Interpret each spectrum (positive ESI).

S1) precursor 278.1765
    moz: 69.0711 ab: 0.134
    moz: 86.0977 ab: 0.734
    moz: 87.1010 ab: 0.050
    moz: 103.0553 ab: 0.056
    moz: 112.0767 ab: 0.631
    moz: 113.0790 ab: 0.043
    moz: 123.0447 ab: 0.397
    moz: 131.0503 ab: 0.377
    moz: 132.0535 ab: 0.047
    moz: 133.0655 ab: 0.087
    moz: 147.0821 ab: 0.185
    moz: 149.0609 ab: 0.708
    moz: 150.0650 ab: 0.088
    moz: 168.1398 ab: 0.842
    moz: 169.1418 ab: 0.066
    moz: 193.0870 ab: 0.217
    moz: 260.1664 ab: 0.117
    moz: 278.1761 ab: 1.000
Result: Likely O=C(CCCCc1ccc(O)c(O)c1)N1CCCCC1 (C16H23NO3, [M+H]+). Confidence 0.75. Retention 255 s.
Assigned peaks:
- 69.0711 C5H9+
- 86.0977 C5H12N+
- 103.0553 C8H7+
- 112.0767 C6H10NO+
- 123.0447 C7H7O2+
- 131.0503 C9H7O+
- 133.0655 C9H9O+
- 147.0821 C10H11O+
- 149.0609 C9H9O2+
- 168.1398 C10H18NO+
- 193.0870 C11H13O3+
- 260.1664 C16H22NO2+
- 278.1761 C16H24NO3+ precursor
Chance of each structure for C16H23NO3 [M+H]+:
- O=C(CCCCc1ccc(O)c(O)c1)N1CCCCC1 (0.75)
- none of these (0.25)

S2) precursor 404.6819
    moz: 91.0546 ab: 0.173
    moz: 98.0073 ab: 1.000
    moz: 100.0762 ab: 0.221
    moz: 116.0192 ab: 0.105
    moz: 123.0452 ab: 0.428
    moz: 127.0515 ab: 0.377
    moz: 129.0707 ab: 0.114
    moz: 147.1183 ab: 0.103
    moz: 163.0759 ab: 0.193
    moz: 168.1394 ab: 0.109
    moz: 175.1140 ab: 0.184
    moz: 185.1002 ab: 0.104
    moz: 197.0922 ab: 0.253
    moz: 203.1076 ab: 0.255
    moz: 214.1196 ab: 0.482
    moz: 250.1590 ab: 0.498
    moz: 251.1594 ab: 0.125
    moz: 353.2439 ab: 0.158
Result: Small ions: 147.1183 C11H15+. Retention 260 s.

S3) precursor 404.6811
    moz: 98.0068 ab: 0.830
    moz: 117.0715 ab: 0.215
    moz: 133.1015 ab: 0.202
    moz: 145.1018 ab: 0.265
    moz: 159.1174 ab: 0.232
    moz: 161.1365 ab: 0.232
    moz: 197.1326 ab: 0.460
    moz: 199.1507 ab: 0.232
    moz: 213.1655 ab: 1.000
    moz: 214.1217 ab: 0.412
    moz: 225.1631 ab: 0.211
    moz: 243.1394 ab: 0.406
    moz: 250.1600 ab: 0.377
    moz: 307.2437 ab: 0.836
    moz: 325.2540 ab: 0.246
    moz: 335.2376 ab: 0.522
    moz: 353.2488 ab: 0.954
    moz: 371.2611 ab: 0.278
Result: Small ions: 117.0715 C9H9+. Retention 263 s.

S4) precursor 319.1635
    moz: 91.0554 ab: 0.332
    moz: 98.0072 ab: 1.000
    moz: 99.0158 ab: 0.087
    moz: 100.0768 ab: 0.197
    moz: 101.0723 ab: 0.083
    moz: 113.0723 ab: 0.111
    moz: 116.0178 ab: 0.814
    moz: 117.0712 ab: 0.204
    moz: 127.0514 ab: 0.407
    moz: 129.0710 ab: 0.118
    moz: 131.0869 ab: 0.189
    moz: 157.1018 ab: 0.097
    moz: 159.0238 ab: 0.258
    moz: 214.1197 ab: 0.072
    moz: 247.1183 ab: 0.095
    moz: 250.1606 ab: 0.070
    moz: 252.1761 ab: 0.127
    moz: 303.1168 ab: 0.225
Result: Small ions: 131.0869 C10H11+, 129.0710 C10H9+, 117.0712 C9H9+, 113.0723 C5H9N2O+, 101.0723 C4H9N2O+, 91.0554 C7H7+. Retention 264 s.

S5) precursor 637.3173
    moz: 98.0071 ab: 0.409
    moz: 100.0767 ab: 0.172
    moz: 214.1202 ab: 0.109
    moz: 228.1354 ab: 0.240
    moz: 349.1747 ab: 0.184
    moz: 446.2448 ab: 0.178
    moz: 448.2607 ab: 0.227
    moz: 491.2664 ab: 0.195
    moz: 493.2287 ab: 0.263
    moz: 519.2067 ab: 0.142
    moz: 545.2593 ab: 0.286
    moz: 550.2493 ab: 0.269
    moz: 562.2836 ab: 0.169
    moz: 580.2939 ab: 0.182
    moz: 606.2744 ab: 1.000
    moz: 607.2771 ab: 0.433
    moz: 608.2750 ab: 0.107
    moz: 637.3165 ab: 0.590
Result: Likely CNC(=O)NC(CCN1CCOCC1)C(=O)NC(CCC(Cc1ccccc1)NC(=O)OCc1cncs1)Cc1ccccc1 (C33H44N6O5S, [M+H]+). Confidence 0.79. Retention 264 s.
Assigned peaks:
- 98.0071 C4H4NS+
- 100.0767 C5H10NO+ methylene-morpholinium
- 214.1202 C9H16N3O3+
- 228.1354 C10H18N3O3+
- 519.2067 C28H31N4O4S+
- 550.2493 C29H36N5O4S+
- 580.2939 C32H42N3O5S+
- 606.2744 C32H40N5O5S+
- 637.3165 C33H45N6O5S+ precursor
Chance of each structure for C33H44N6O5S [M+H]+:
- CNC(=O)NC(CCN1CCOCC1)C(=O)NC(CCC(Cc1ccccc1)NC(=O)OCc1cncs1)Cc1ccccc1 (0.79)
- none of these (0.21)

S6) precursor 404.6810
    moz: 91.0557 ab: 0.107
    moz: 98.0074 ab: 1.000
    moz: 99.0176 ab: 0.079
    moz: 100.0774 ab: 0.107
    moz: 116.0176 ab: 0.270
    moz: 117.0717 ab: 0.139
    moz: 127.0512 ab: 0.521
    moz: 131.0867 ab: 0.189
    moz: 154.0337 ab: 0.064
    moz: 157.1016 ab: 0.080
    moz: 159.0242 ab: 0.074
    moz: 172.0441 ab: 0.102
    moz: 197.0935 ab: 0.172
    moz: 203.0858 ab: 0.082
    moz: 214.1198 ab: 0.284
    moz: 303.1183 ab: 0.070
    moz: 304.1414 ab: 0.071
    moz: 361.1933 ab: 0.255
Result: Small ions: 131.0867 C10H11+, 117.0717 C9H9+, 91.0557 C7H7+. Retention 269 s.

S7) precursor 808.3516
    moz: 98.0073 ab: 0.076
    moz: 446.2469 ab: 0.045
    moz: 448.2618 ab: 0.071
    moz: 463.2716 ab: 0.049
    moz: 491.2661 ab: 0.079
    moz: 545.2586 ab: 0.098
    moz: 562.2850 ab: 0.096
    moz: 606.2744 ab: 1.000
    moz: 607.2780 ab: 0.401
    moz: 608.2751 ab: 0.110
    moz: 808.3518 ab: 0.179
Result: C40H54N7O7S2+; most likely C40H53N7O7S2 as [M+H]+. No structure assigned. Likely class: Carboxylic acids and derivatives. Confidence 0.87. Retention 269 s.
Assigned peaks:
- 98.0073 C4H4NS+
- 808.3518 C40H54N7O7S2+ precursor
Chance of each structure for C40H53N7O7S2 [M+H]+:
- CN(Cc1csc(C(C)(C)OO)n1)C(=O)NC(CCN1CCOCC1)C(=O)NC(CCC(Cc1ccccc1)NC(=O)OCc1cncs1)Cc1ccccc1 (in silico) (0.08)
- CN(Cc1csc(C(C)(O)CO)n1)C(=O)NC(CCN1CCOCC1)C(=O)NC(CCC(Cc1ccccc1)NC(=O)OCc1cncs1)Cc1ccccc1 (in silico) (0.07)
- none of these (0.85)

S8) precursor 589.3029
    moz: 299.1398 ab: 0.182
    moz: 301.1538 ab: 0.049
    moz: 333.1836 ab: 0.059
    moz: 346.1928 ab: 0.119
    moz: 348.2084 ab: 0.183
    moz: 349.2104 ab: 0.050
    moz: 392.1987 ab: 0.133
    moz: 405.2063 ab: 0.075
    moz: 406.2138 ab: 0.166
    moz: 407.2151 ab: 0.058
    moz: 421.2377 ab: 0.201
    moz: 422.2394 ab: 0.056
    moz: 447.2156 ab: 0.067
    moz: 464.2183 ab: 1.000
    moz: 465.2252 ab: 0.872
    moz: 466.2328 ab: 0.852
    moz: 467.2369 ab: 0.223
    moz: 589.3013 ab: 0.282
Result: C33H41N4O6+; most likely C33H40N4O6 as [M+H]+. No structure assigned. Confidence 0.87. Retention 274 s.
Assigned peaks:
- 301.1538 C12H21N4O5+
- 333.1836 C18H25N2O4+
- 346.1928 C22H24N3O+
- 348.2084 C22H26N3O+
- 392.1987 C23H26N3O3+
- 406.2138 C24H28N3O3+
- 464.2183 C26H30N3O5+
- 465.2252 C30H29N2O3+
- 589.3013 C33H41N4O6+ precursor
Chance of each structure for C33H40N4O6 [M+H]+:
- CC=C1C(=CC2=NC(=Cc3[nH]c(CC4NC(=O)C(CC)=C4C)c(C)c3CCC(=O)O)C(CCC(=O)O)=C2C)NC(=O)C1C (in silico) (0.13)
- none of these (0.87)

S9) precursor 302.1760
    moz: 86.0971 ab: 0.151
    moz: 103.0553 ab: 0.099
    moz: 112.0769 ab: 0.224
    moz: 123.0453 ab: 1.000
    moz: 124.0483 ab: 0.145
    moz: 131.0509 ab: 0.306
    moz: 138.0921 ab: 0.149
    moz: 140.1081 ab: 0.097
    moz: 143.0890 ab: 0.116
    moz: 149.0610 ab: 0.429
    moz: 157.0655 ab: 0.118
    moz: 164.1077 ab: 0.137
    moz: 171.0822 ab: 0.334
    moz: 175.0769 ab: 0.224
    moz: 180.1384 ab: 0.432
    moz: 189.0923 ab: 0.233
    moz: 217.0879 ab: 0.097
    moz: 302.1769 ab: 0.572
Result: C18H24NO3+; most likely C18H23NO3 as [M+H]+. No structure assigned. Confidence 0.83. Retention 279 s.
Assigned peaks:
- 86.0971 C5H12N+
- 103.0553 C8H7+
- 112.0769 C6H10NO+
- 123.0453 C7H7O2+
- 131.0509 C9H7O+
- 138.0921 C8H12NO+
- 140.1081 C8H14NO+
- 149.0610 C9H9O2+
- 157.0655 C11H9O+
- 164.1077 C10H14NO+
- 171.0822 C12H11O+
- 175.0769 C11H11O2+
- 180.1384 C11H18NO+
- 189.0923 C12H13O2+
- 217.0879 C13H13O3+
- 302.1769 C18H24NO3+ precursor
Chance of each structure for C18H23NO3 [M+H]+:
- O=C(C=CC=CCCc1ccc(O)c(O)c1)N1CCCCC1 (in silico) (0.19)
- none of these (0.81)

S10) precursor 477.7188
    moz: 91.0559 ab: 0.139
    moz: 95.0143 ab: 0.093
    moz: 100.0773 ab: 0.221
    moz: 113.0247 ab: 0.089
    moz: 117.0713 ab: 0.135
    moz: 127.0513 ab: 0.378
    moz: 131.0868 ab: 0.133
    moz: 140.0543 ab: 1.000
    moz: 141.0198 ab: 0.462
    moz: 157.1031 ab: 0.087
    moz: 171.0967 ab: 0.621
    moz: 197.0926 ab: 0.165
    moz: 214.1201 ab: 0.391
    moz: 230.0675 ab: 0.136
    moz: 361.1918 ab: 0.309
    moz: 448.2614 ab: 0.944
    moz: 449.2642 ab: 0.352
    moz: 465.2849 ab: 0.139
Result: Small ions: 157.1031 C12H13+, 131.0868 C10H11+, 117.0713 C9H9+, 113.0247 C5H5O3+, 95.0143 C5H3O2+, 91.0559 C7H7+. Retention 280 s.

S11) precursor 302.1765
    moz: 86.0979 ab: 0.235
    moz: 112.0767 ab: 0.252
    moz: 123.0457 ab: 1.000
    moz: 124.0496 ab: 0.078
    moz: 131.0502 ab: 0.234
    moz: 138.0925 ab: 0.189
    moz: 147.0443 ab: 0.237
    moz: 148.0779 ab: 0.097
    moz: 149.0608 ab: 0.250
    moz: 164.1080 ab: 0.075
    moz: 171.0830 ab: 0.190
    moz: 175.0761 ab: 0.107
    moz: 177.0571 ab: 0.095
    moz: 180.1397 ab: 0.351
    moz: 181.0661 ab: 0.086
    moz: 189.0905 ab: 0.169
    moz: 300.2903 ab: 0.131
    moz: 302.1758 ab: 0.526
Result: C18H24NO3+; most likely C18H23NO3 as [M+H]+. No structure assigned. Confidence 0.84. Retention 280 s.
Assigned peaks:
- 86.0979 C5H12N+
- 112.0767 C6H10NO+
- 123.0457 C7H7O2+
- 131.0502 C9H7O+
- 138.0925 C8H12NO+
- 147.0443 C9H7O2+
- 148.0779 C9H10NO+
- 149.0608 C9H9O2+
- 164.1080 C10H14NO+
- 171.0830 C12H11O+
- 175.0761 C11H11O2+
- 177.0571 C10H9O3+
- 180.1397 C11H18NO+
- 302.1758 C18H24NO3+ precursor
Chance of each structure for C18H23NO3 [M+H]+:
- O=C(C=CC=CCCc1ccc(O)c(O)c1)N1CCCCC1 (in silico) (0.19)
- none of these (0.81)

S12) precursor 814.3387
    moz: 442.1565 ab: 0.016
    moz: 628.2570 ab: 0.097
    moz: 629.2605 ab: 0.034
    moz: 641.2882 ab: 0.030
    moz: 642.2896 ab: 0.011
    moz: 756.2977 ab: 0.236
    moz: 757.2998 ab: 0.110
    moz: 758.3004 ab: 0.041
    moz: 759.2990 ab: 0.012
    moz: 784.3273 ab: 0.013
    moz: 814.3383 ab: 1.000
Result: Tentatively CN(Cc1csc(C(C)(C)O)n1)C(=O)NC(CCN1CCOCC1)C(=O)NC(CCC(Cc1ccccc1)NC(=O)OCc1cncs1)Cc1ccccc1 (C40H53N7O6S2, [M+Na]+). Confidence 0.70. Retention 282 s.
Chance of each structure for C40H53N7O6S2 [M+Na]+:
- CN(Cc1csc(C(C)(C)O)n1)C(=O)NC(CCN1CCOCC1)C(=O)NC(CCC(Cc1ccccc1)NC(=O)OCc1cncs1)Cc1ccccc1 (0.70)
- none of these (0.30)

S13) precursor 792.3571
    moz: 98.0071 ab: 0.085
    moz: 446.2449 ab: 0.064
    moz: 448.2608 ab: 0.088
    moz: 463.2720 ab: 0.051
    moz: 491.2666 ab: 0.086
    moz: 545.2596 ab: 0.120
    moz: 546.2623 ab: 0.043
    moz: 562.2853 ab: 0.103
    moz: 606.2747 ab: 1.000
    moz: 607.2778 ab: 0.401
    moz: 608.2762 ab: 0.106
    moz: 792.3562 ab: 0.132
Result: Tentatively CN(Cc1csc(C(C)(C)O)n1)C(=O)NC(CCN1CCOCC1)C(=O)NC(CCC(Cc1ccccc1)NC(=O)OCc1cncs1)Cc1ccccc1 (C40H53N7O6S2, [M+H]+). Confidence 0.60. Retention 283 s.
Assigned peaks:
- 98.0071 C4H4NS+
- 792.3562 C40H54N7O6S2+ precursor
Chance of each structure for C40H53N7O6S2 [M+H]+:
- CN(Cc1csc(C(C)(C)O)n1)C(=O)NC(CCN1CCOCC1)C(=O)NC(CCC(Cc1ccccc1)NC(=O)OCc1cncs1)Cc1ccccc1 (0.60)
- CC(CO)c1nc(CN(C)C(=O)NC(CCN2CCOCC2)C(=O)NC(CCC(Cc2ccccc2)NC(=O)OCc2cncs2)Cc2ccccc2)cs1 (in silico) (0.04)
- none of these (0.36)

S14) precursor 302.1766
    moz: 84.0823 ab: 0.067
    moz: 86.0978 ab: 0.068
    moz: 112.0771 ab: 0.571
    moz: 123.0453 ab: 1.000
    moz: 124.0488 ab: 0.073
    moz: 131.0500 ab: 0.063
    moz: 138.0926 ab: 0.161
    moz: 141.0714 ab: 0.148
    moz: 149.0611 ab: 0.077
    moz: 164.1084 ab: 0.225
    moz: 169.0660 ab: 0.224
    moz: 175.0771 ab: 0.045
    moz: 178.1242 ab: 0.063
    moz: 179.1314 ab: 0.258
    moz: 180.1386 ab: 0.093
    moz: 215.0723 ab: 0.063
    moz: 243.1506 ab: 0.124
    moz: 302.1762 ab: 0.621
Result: C18H24NO3+; most likely C18H23NO3 as [M+H]+. No structure assigned. Confidence 0.87. Retention 286 s.
Assigned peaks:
- 84.0823 C5H10N+
- 86.0978 C5H12N+
- 112.0771 C6H10NO+
- 123.0453 C7H7O2+
- 131.0500 C9H7O+
- 138.0926 C8H12NO+
- 141.0714 C11H9+
- 149.0611 C9H9O2+
- 164.1084 C10H14NO+
- 169.0660 C12H9O+
- 175.0771 C11H11O2+
- 178.1242 C11H16NO+
- 180.1386 C11H18NO+
- 215.0723 C13H11O3+
- 302.1762 C18H24NO3+ precursor
Chance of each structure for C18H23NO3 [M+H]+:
- O=C(C=CC=CCCc1ccc(O)c(O)c1)N1CCCCC1 (in silico) (0.17)
- none of these (0.83)

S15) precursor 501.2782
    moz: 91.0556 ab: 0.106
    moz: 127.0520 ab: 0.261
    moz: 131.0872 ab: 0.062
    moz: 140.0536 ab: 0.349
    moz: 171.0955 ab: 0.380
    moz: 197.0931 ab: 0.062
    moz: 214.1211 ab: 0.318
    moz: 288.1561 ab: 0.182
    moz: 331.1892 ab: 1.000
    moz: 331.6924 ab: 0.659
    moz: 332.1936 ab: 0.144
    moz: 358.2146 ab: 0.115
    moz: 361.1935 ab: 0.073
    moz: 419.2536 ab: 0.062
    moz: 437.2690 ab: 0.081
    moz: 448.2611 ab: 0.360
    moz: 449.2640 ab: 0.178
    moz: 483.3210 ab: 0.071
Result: Small ions: 131.0872 C10H11+, 91.0556 C7H7+. Retention 293 s.

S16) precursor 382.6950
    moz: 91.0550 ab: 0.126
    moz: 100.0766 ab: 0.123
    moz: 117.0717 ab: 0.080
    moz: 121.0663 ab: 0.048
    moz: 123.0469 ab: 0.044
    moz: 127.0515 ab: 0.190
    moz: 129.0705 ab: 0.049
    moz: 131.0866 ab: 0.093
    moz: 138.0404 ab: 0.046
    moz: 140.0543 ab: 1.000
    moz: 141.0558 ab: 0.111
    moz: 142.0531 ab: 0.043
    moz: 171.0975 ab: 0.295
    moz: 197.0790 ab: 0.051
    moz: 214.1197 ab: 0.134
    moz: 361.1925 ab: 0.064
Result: Small ions: 131.0866 C10H11+, 117.0717 C9H9+, 91.0550 C7H7+. Retention 295 s.

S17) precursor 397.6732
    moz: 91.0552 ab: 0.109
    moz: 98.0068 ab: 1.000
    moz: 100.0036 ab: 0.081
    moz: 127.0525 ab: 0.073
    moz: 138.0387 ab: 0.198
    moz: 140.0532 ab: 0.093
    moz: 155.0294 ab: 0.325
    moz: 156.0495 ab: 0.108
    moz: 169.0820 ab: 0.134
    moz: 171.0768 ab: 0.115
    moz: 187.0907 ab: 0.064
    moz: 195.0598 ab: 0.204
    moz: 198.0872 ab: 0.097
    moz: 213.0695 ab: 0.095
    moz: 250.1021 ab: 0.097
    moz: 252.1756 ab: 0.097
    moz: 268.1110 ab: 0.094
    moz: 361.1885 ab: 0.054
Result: Small ions: 100.0036 C3H2NO3+, 91.0552 C7H7+. Retention 297 s.

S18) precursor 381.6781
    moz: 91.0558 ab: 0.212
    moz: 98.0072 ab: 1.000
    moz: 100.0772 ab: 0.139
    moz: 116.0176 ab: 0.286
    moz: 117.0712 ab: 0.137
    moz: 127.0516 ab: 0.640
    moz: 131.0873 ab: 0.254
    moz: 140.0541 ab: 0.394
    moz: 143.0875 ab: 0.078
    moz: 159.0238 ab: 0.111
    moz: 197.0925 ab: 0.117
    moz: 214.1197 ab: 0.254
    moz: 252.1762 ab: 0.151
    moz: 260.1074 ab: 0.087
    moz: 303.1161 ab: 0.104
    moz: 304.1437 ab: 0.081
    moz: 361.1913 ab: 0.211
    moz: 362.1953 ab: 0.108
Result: Small ions: 143.0875 C11H11+, 131.0873 C10H11+, 117.0712 C9H9+, 91.0558 C7H7+. Retention 301 s.

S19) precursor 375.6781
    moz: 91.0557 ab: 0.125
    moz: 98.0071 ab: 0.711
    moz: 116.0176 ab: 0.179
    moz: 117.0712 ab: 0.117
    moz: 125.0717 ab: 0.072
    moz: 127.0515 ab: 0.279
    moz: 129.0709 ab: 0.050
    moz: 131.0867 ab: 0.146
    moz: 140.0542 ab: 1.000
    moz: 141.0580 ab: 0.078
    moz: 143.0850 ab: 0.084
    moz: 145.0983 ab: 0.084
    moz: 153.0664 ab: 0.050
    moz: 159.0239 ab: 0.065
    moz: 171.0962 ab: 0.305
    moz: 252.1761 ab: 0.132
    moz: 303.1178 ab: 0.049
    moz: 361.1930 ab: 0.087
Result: Small ions: 131.0867 C10H11+, 117.0712 C9H9+, 91.0557 C7H7+. Retention 304 s.

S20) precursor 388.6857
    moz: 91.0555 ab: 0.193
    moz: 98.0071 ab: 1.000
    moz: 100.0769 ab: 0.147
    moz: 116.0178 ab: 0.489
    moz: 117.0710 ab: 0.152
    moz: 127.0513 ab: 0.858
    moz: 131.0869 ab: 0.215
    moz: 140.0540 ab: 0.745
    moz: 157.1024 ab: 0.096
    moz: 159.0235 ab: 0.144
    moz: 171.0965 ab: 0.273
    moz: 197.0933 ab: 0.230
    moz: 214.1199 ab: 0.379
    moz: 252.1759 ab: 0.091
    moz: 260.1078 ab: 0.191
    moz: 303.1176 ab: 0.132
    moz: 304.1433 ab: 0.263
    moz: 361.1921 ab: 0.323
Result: Small ions: 157.1024 C12H13+, 131.0869 C10H11+, 117.0710 C9H9+, 91.0555 C7H7+. Retention 309 s.

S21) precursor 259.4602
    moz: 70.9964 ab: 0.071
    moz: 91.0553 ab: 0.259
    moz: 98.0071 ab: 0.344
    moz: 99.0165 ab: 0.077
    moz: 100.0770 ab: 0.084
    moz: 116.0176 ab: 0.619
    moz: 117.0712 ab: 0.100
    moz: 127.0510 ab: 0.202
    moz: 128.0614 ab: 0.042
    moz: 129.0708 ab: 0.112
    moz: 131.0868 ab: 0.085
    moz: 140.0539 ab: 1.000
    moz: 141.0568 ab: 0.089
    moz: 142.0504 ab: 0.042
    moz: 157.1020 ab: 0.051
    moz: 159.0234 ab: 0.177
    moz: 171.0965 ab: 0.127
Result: No annotation. Retention 311 s.

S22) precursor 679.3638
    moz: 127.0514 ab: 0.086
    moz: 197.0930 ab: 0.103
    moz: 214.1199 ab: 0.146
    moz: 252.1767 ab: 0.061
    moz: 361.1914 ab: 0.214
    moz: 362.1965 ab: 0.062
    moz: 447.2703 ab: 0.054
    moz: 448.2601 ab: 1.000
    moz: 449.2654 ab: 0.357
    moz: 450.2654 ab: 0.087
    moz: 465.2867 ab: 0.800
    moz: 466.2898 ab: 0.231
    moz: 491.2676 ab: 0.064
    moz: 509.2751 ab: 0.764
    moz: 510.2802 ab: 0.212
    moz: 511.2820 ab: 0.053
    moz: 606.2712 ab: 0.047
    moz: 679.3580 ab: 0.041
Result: [M+H]+ of C36H50N6O5S; a weak lead is CC(C)c1nc(CN(C)C(=O)NC(CCN2CCOCC2)C(=O)NC(CCC(Cc2ccccc2)NC(=O)O)Cc2ccccc2)cs1 or something close to it. Confidence 0.52. Retention 313 s.
Assigned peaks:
- 127.0514 C5H7N2O2+
- 197.0930 C9H13N2O3+
- 214.1199 C9H16N3O3+
Chance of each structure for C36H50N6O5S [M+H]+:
- CC(C)c1nc(CN(C)C(=O)NC(CCN2CCOCC2)C(=O)NC(CCC(Cc2ccccc2)NC(=O)O)Cc2ccccc2)cs1 (0.39)
- none of these (0.61)

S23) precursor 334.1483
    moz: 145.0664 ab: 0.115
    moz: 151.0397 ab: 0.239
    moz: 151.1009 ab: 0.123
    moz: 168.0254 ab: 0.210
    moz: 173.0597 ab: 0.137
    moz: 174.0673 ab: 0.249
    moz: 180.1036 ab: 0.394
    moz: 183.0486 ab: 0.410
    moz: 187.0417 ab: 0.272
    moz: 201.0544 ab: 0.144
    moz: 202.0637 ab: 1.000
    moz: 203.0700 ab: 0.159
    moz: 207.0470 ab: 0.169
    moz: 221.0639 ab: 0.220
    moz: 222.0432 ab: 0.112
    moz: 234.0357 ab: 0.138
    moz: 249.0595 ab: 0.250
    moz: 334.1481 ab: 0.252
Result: C18H24NO3S+; most likely C18H23NO3S as [M+H]+. No structure assigned. Confidence 0.87. Retention 316 s.
Assigned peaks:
- 145.0664 C10H9O+
- 151.0397 C8H7O3+
- 173.0597 C11H9O2+
- 180.1036 C10H14NO2+
- 183.0486 C9H11O2S+
- 187.0417 C11H7O3+
- 201.0544 C12H9O3+
- 221.0639 C12H13O2S+
- 249.0595 C13H13O3S+
- 334.1481 C18H24NO3S+ precursor
Chance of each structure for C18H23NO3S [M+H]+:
- COc1cc(C=CC=CC(=O)N2CCCCC2)cc(SC)c1O (in silico) (0.12)
- COc1c(O)cc(C=CC=CC(=O)N2CCCCC2)cc1SC (in silico) (0.03)
- none of these (0.85)

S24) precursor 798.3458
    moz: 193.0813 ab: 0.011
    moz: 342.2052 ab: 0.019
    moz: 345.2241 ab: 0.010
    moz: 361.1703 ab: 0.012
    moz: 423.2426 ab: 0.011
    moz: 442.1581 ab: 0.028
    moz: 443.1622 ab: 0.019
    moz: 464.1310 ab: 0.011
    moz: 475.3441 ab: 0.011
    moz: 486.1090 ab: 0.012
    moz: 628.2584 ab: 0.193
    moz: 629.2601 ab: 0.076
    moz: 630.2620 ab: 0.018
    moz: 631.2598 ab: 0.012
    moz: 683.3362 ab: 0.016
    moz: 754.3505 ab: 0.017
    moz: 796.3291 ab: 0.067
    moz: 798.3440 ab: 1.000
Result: Likely Cobicistat, CC(C)c1nc(CN(C)C(=O)NC(CCN2CCOCC2)C(=O)NC(CCC(Cc2ccccc2)NC(=O)OCc2cncs2)Cc2ccccc2)cs1 (C40H53N7O5S2, [M+Na]+). Likely class: Carboxylic acids and derivatives. A better scan would help confirm this. Confidence 0.81. Retention 316 s.
Chance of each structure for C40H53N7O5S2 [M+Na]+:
- Cobicistat, CC(C)c1nc(CN(C)C(=O)NC(CCN2CCOCC2)C(=O)NC(CCC(Cc2ccccc2)NC(=O)OCc2cncs2)Cc2ccccc2)cs1 (0.81)
- none of these (0.19)

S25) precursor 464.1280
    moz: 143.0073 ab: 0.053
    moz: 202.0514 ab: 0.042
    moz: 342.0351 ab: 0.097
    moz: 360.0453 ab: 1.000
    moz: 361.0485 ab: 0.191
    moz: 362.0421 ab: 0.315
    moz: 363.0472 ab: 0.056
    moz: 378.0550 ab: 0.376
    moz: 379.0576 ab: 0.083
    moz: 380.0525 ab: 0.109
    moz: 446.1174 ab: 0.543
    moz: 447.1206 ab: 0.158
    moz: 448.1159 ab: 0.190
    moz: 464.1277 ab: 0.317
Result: [M+H]+ of C23H23ClFNO6; a weak lead is COc1cc2c(cc1C(O)c1cccc(Cl)c1F)c(=O)c(C(=O)O)cn2C(CO)C(C)C or something close to it. Confidence 0.50. Retention 317 s.
Assigned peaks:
- 143.0073 C7H5ClF+
- 360.0453 C18H12ClFNO4+
- 378.0550 C18H14ClFNO5+
- 380.0525 C21H12ClFNO3+
- 446.1174 C23H22ClFNO5+
- 464.1277 C23H24ClFNO6+ precursor
Chance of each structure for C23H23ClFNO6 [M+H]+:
- COc1cc2c(cc1C(O)c1cccc(Cl)c1F)c(=O)c(C(=O)O)cn2C(CO)C(C)C (0.30)
- COc1cc2c(cc1Cc1ccc(O)c(Cl)c1F)c(=O)c(C(=O)O)cn2C(CO)C(C)C (0.22)
- COc1cc2c(cc1Cc1cccc(Cl)c1F)c(O)c(C(=O)O)c(=O)n2C(CO)C(C)C (0.04)
- none of these (0.44)

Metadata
Species: Homo sapiens
Instrument: maXis
Preparation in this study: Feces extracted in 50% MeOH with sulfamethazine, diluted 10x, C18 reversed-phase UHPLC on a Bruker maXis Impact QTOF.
Method: C18 RP-UHPLC, Bruker maXis Impact
Treatment: no buffer
Clinical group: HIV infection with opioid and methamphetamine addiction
Material: feces
Extract: 50% methanol
Data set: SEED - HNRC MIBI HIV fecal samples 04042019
